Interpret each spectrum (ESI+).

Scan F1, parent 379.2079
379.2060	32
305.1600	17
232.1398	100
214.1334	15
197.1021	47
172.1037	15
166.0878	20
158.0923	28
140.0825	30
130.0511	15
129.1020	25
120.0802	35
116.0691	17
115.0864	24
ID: C17H27N6O4+; most likely C17H26N6O4 as [M+H]+. No structure assigned. Class: Polypeptides. Retention time: 2.8 min.
Candidates for C17H26N6O4 [M+H]+, with the chance of each: Gly-Arg-Phe, NCC(=O)NC(CCCN=C(N)N)C(=O)NC(Cc1ccccc1)C(=O)O (0.59) | something else (0.41)
Peak assignments: 115.0864 = C5H11N2O+ | 120.0802 = C8H10N+ | 129.1020 = C6H13N2O+ | 130.0511 = C5H8NO3+ | 140.0825 = C6H10N3O+ | 158.0923 = C6H12N3O2+ | 214.1334 = C13H16N3+ (C4H11N3O4 lost) | 305.1600 = C15H21N4O3+ (C2H6N2O lost) | 379.2060 = C17H27N6O4+ precursor

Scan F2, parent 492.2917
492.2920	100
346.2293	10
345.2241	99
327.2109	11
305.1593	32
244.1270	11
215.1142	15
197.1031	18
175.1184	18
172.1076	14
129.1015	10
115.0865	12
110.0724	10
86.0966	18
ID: Fragments with one fitting formula: 115.0865 C5H11N2O+, 86.0966 C5H12N+. Retention time: 2.9 min.

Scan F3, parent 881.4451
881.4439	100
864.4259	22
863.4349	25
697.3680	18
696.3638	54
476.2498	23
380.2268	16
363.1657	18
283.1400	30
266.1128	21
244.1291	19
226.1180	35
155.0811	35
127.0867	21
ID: Losses from the precursor: H2O to 863.4349. Retention time: 2.9 min.

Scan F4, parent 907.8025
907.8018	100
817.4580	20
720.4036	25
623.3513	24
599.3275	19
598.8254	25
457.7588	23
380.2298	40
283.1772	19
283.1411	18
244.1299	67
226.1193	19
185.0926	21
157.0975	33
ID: Unassigned. Retention time: 2.9 min.

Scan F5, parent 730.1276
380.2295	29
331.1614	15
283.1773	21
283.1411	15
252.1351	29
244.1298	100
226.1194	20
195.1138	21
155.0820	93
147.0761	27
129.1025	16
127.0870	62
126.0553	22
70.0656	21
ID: Fragments with one fitting formula: 147.0761 C5H11N2O3+, 70.0656 C4H8N+. Retention time: 2.9 min.

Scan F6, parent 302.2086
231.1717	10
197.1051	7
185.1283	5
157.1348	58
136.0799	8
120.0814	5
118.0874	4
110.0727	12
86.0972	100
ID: [M+H]+ of C14H27N3O4; a weak lead is Ala-Ile-Val, CCC(C)C(NC(=O)C(C)N)C(=O)NC(C(=O)O)C(C)C or something close to it. Retention time: 2.9 min.
Candidates for C14H27N3O4 [M+H]+, with the chance of each: Ala-Ile-Val, CCC(C)C(NC(=O)C(C)N)C(=O)NC(C(=O)O)C(C)C (0.56) | Ala-Leu-Val, CC(C)CC(NC(=O)C(C)N)C(=O)NC(C(=O)O)C(C)C (0.06) | something else (0.38)
Peak assignments: 86.0972 = C5H12N+ | 118.0874 = C5H12NO2+ (C9H16N2O2 lost) | 120.0814 = C8H10N+ (C6H18N2O4 lost) | 157.1348 = C8H17N2O+ (C6H11NO3 lost) | 185.1283 = C9H17N2O2+ (C5H11NO2 lost) | 231.1717 = C11H23N2O3+ (C3H5NO lost)

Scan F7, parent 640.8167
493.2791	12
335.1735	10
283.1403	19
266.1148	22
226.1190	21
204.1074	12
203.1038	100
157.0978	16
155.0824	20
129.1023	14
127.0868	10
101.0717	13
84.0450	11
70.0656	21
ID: Fragments with one fitting formula: 157.0978 C7H13N2O2+, 101.0717 C4H9N2O+, 84.0450 C4H6NO+, 70.0656 C4H8N+. Retention time: 2.9 min.

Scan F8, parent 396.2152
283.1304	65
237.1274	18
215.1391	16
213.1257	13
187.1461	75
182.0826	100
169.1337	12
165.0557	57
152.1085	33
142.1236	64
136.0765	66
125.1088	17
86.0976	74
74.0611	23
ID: [M+H]+ of C19H29N3O6; a weak lead is Ile-Thr-Tyr, CCC(C)C(N)C(=O)NC(C(=O)NC(Cc1ccc(O)cc1)C(=O)O)C(C)O or something close to it. Class: Polypeptides. Retention time: 2.9 min.
Peak assignments: 74.0611 = C3H8NO+ | 86.0976 = C5H12N+ | 136.0765 = C8H10NO+ | 142.1236 = C8H16NO+ | 165.0557 = C9H9O3+ | 169.1337 = C9H17N2O+ | 182.0826 = C9H12NO3+ | 213.1257 = C13H15N3+• | 215.1391 = C10H19N2O3+ (C9H11NO3 lost) | 237.1274 = C17H17O+ (C2H13N3O5 lost) | 283.1304 = C13H19N2O5+ (C6H11NO lost)

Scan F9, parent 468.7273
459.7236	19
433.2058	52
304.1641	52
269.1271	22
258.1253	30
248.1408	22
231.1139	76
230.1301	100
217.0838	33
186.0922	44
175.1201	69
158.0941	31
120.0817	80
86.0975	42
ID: Fragments with one fitting formula: 120.0817 C8H10N+, 86.0975 C5H12N+. Retention time: 2.9 min.

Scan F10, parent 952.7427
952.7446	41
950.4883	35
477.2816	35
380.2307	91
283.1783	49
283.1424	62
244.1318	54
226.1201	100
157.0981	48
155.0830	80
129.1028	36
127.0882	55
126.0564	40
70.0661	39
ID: Fragments with one fitting formula: 129.1028 C6H13N2O+, 70.0661 C4H8N+. Retention time: 2.9 min.

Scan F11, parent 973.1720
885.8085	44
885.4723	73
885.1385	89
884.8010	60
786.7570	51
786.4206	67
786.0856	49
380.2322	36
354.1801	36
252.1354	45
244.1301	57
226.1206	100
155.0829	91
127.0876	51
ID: Fragments with one fitting formula: 127.0876 C6H11N2O+. Retention time: 2.9 min.

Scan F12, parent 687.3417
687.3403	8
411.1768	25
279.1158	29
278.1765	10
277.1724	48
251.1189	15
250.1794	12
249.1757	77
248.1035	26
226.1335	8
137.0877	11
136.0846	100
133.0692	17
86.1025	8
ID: Ranked ion formulas (unconfirmed): C39H51N4O3S2+ 0.21. Retention time: 3.0 min.

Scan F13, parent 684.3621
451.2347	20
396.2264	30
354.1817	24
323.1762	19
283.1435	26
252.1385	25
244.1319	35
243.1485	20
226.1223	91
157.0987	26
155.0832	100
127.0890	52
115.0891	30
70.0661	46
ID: Fragments with one fitting formula: 70.0661 C4H8N+. Retention time: 3.1 min.

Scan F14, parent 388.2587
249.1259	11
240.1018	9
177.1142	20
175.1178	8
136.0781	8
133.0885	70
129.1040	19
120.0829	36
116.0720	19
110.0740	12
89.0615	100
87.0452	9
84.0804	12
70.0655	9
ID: Fragments with one fitting formula: 87.0452 C4H7O2+, 84.0804 C5H10N+, 70.0655 C4H8N+. Retention time: 3.1 min.

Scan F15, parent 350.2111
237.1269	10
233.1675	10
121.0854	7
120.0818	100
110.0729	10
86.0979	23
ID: Ranked ion formulas (unconfirmed): C16H33NO5P+ 0.13. Fragments with one fitting formula: 120.0818 C8H10N+. Retention time: 3.2 min.

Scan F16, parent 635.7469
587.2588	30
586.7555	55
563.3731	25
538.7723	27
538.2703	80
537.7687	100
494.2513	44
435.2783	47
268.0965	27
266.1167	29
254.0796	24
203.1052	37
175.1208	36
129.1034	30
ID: Losses from the precursor: H3PO4 to 537.7687. Fragments with one fitting formula: 129.1034 C6H13N2O+. Retention time: 3.2 min.

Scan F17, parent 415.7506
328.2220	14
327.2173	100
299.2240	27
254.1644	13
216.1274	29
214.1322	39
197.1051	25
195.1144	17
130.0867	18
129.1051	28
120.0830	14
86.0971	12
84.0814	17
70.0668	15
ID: Fragments with one fitting formula: 86.0971 C5H12N+, 84.0814 C5H10N+. Retention time: 3.2 min.

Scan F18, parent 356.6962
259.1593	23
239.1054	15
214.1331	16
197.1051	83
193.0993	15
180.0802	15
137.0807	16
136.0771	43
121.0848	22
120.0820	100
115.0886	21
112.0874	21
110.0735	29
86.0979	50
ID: Fragments with one fitting formula: 136.0771 C8H10NO+, 120.0820 C8H10N+. Retention time: 3.2 min.

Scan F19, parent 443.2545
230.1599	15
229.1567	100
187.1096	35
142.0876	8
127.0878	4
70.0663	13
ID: Fragments with one fitting formula: 142.0876 C7H12NO2+, 70.0663 C4H8N+. Retention time: 3.2 min.

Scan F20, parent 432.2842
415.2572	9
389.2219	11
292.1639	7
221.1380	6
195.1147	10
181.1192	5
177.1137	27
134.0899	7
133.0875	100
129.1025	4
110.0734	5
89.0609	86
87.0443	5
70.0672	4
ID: Ion formula probably C18H42NO10+. A better scan would help confirm this. Retention time: 3.2 min.

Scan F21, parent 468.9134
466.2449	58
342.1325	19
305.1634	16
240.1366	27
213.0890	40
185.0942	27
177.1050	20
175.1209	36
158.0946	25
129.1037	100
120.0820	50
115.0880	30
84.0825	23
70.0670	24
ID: Fragments with one fitting formula: 120.0820 C8H10N+. Retention time: 3.2 min.

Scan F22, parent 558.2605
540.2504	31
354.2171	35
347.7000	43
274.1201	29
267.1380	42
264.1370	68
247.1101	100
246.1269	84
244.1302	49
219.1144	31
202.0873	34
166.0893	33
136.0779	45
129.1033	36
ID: Ion formula probably C27H36N5O8+. A better scan would help confirm this. Retention time: 3.3 min.
Candidates for C27H35N5O8 [M+H]+, with the chance of each: CC(O)C(NC(=O)C(Cc1ccc(O)cc1)NC(=O)C(N)CCC(N)=O)C(=O)NC(Cc1ccccc1)C(=O)O (in silico) (0.10) | something else (0.90)
Peak assignments: 129.1033 = C6H13N2O+ | 202.0873 = C12H12NO2+ | 219.1144 = C12H15N2O2+ | 244.1302 = C10H18N3O4+ | 246.1269 = C15H18O3+• | 247.1101 = C16H13N3+• | 267.1380 = C18H19O2+ | 274.1201 = C14H16N3O3+ | 354.2171 = C21H28N3O2+

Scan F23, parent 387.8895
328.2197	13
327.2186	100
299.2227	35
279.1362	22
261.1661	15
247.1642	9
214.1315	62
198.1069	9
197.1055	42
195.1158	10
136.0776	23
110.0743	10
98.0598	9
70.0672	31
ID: Unassigned. Retention time: 3.3 min.

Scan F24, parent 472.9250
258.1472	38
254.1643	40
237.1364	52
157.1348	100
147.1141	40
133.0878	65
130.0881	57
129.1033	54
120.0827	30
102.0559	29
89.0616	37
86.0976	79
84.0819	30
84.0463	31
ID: Fragments with one fitting formula: 157.1348 C8H17N2O+, 129.1033 C6H13N2O+, 102.0559 C4H8NO2+, 86.0976 C5H12N+, 84.0819 C5H10N+. Retention time: 3.3 min.

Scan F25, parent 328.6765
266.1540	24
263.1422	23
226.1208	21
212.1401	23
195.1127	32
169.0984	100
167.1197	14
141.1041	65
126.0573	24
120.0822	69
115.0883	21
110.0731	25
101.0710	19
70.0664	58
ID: Fragments with one fitting formula: 101.0710 C4H9N2O+. Retention time: 3.3 min.

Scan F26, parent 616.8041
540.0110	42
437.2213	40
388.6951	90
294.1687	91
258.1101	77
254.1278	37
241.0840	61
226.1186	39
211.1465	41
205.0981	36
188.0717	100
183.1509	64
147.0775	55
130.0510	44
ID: Fragments with one fitting formula: 130.0510 C5H8NO3+. Retention time: 3.4 min.

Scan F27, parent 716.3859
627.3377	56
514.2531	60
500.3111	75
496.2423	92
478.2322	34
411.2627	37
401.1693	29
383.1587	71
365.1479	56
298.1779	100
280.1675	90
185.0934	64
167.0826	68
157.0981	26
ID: C31H54N7O12+; most likely C31H53N7O12 as [M+H]+. No structure assigned. Retention time: 3.4 min.
Peak assignments: 157.0981 = C7H13N2O2+ | 167.0826 = C8H11N2O2+ | 185.0934 = C8H13N2O3+ | 280.1675 = C14H22N3O3+ | 365.1479 = C16H21N4O6+ | 401.1693 = C16H25N4O8+ | 411.2627 = C20H35N4O5+ | 514.2531 = C22H36N5O9+ | 627.3377 = C28H47N6O10+ (C3H7NO2 lost)

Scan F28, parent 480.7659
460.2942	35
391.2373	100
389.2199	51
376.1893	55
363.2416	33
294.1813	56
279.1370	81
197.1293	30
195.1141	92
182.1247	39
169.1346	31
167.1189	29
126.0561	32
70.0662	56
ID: Fragments with one fitting formula: 169.1346 C9H17N2O+, 167.1189 C9H15N2O+, 126.0561 C6H8NO2+, 70.0662 C4H8N+. Retention time: 3.4 min.

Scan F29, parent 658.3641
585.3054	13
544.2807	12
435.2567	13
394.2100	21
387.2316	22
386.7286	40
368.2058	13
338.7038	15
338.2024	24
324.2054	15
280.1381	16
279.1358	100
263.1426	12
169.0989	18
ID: Unassigned. Retention time: 3.4 min.

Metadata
Organism or sample type: Homo sapiens
Acquired on: maXis
Preparation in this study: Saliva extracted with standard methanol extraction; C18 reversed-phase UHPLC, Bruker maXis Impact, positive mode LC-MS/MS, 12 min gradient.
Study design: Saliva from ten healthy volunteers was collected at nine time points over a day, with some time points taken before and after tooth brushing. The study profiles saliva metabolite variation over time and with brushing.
This injection: time: time point 4; extract: methanol; material: saliva
Data set: SEED - Saliva Metabolomics
Repository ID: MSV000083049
